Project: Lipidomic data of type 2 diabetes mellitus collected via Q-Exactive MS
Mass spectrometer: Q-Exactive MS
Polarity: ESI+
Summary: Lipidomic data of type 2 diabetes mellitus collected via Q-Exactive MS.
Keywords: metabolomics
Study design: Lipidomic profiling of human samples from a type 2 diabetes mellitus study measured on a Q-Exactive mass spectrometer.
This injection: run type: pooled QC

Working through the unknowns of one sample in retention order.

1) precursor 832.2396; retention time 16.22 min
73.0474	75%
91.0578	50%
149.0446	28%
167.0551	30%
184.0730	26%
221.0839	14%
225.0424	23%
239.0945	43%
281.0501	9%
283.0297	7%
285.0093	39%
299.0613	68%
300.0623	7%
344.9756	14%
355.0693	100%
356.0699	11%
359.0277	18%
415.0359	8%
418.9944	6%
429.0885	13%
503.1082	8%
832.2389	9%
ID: Likely siloxane background ion. Confidence 0.95.

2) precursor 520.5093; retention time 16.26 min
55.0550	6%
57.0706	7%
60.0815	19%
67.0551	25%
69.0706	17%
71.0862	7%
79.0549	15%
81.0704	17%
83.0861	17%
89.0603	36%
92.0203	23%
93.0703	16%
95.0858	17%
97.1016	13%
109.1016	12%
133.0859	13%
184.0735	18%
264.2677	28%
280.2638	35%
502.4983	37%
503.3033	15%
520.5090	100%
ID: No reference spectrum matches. Formula: undetermined. By mass alone: 133.0859 C6H13O3+, 109.1016 C8H13+, 97.1016 C7H13+, 95.0858 C7H11+, 93.0703 C7H9+, 89.0603 C4H9O2+, 83.0861 C6H11+, 81.0704 C6H9+, 79.0549 C6H7+, 71.0862 C5H11+, 69.0706 C5H9+, 60.0815 C3H10N+. Often a marker: 133.0859 (polyethylene glycol unit), 89.0603 (polyethylene glycol unit); isomers are possible.

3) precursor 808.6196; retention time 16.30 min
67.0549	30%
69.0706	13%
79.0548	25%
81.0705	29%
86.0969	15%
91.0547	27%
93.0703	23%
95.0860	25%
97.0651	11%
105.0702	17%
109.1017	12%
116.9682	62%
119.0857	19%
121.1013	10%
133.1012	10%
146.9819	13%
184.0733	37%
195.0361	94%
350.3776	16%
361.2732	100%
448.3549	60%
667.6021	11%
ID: Composition C47H87NO7P+; not identified further. Confidence 0.93.
Peak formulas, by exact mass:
  67.0549: C5H7+
  69.0706: C5H9+
  79.0548: C6H7+
  81.0705: C6H9+
  86.0969: C5H12N+
  91.0547: C7H7+
  93.0703: C7H9+
  95.0860: C7H11+
  97.0651: C6H9O+
  105.0702: C8H9+
  109.1017: C8H13+
  119.0857: C9H11+
  121.1013: C9H13+
  133.1012: C10H13+
  184.0733: C5H15NO4P+
  448.3549: C28H48O4+•

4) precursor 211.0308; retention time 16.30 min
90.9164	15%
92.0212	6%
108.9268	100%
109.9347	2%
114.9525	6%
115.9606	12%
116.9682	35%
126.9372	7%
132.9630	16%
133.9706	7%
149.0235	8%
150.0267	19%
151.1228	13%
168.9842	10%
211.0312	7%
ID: Likely inorganic or metal-containing ion. Confidence 0.80.

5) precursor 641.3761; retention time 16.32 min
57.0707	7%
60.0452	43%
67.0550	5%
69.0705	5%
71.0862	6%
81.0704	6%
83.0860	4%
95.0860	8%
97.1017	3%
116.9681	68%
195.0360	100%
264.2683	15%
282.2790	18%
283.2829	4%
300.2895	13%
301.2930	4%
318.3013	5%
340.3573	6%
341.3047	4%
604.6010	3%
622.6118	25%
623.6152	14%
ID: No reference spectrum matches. Formula: undetermined. By mass alone: 95.0860 C7H11+, 81.0704 C6H9+, 71.0862 C5H11+.

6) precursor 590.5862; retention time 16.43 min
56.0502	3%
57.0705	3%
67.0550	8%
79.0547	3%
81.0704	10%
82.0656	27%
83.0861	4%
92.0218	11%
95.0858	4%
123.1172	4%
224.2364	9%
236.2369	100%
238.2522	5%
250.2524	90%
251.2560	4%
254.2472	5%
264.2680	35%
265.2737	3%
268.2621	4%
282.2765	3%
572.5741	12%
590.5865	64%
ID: Ion formula probably C39H76NO2+. Another ion of the same compound would help confirm this.

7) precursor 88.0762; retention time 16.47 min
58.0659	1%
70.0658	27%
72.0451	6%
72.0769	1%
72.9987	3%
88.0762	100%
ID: Composition C4H10NO+; not identified further. Confidence 0.92.
Chance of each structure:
  Diethanolamine, OCCNCCO as [M+H-H2O]+ 28%
  1,2-dimethylaziridin-2-ol, CN1CC1(C)O as [M+H]+ 5%
  2-(1-Aziridinyl)ethanol, OCCN1CC1 as [M+H]+ 4%
  other 63%
Peak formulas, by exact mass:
  70.0658: C4H8N+ (loss of H2O)
  72.0451: C3H6NO+ (loss of CH4)
  88.0762: C4H10NO+ precursor

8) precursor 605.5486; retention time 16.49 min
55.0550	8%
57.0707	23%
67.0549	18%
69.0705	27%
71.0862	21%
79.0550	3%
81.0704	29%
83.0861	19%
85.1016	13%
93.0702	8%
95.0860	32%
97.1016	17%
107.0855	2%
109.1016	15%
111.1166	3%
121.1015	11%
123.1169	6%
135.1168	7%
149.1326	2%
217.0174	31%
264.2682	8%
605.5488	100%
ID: Ion formula probably C39H73O4+. Confidence 0.83.
Peak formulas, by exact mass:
  55.0550: C4H7+
  57.0707: C4H9+
  67.0549: C5H7+
  69.0705: C5H9+
  71.0862: C5H11+
  79.0550: C6H7+
  81.0704: C6H9+
  83.0861: C6H11+
  85.1016: C6H13+
  93.0702: C7H9+
  95.0860: C7H11+
  97.1016: C7H13+
  107.0855: C8H11+
  109.1016: C8H13+
  111.1166: C8H15+
  121.1015: C9H13+
  123.1169: C9H15+
  135.1168: C10H15+
  149.1326: C11H17+
  605.5488: C39H73O4+ precursor

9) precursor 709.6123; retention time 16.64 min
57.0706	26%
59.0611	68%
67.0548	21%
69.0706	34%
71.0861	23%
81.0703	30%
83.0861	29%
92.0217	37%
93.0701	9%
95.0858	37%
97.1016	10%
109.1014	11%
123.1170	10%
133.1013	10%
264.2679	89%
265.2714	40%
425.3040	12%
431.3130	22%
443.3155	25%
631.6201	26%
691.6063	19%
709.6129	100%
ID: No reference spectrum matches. Formula: undetermined. By mass alone: 133.1013 C10H13+, 123.1170 C9H15+, 109.1014 C8H13+, 97.1016 C7H13+, 95.0858 C7H11+, 93.0701 C7H9+, 83.0861 C6H11+, 81.0703 C6H9+, 71.0861 C5H11+, 69.0706 C5H9+, 67.0548 C5H7+.

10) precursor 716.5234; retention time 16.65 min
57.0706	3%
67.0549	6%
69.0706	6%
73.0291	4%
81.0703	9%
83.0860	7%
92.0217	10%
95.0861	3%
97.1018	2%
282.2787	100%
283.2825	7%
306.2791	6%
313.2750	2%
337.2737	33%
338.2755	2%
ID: Ion formula probably C39H75NO8P+.

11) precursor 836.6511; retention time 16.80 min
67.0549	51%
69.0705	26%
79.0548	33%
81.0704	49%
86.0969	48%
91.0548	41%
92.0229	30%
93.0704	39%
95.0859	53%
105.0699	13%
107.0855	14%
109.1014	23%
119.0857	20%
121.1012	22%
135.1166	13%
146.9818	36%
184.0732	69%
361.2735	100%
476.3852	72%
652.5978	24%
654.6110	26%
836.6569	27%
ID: Ion formula probably C49H91NO7P+. Confidence 0.87.
Peak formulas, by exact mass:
  67.0549: C5H7+
  69.0705: C5H9+
  79.0548: C6H7+
  81.0704: C6H9+
  86.0969: C5H12N+
  91.0548: C7H7+
  93.0704: C7H9+
  95.0859: C7H11+
  105.0699: C8H9+
  107.0855: C8H11+
  109.1014: C8H13+
  119.0857: C9H11+
  121.1012: C9H13+
  135.1166: C10H15+
  184.0732: C5H15NO4P+
  836.6569: C49H91NO7P+ precursor

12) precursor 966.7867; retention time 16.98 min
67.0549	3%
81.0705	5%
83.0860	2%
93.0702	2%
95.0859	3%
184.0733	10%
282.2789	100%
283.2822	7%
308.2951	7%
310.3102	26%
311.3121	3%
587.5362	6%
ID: Ion formula probably C57H109NO8P+.

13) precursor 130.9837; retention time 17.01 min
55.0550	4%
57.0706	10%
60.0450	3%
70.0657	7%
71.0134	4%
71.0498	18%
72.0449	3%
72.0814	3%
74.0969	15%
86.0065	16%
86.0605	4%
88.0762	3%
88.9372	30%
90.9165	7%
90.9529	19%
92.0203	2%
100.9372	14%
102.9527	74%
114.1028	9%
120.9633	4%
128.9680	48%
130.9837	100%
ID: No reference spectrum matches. Formula: undetermined. Mass differences fit C2H4 to 102.9527, C3H6 to 88.9372.

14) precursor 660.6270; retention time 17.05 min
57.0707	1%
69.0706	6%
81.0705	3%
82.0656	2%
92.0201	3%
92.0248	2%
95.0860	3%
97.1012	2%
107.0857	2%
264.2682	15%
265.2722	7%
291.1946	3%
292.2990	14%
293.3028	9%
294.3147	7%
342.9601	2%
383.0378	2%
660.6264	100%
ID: Composition C41H83NNaO3+; not identified further. Another ion of the same compound would help confirm this.

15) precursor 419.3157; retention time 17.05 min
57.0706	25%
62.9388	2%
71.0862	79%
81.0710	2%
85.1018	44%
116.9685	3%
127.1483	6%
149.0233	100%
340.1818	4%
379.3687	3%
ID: C26H43O4+; most likely C26H42O4 as [M+H]+. No structure assigned. Likely class: Benzene and substituted derivatives. Confidence 0.98.
Chance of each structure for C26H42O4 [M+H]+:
  Diisononyl phthalate, CC(C)CCCCCCOC(=O)c1ccccc1C(=O)OCCCCCCC(C)C 30%
  Bis(3,5,5-trimethylhexyl) phthalate, CC(CCOC(=O)c1ccccc1C(=O)OCCC(C)CC(C)(C)C)CC(C)(C)C 5%
  bis(2,4-dimethylheptyl) benzene-1,2-dicarboxylate, CCCC(C)CC(C)COC(=O)c1ccccc1C(=O)OCC(C)CC(C)CCC 3%
  other 62%
Peak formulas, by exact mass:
  57.0706: C4H9+
  71.0862: C5H11+
  85.1018: C6H13+
  127.1483: C9H19+
  149.0233: C8H5O3+
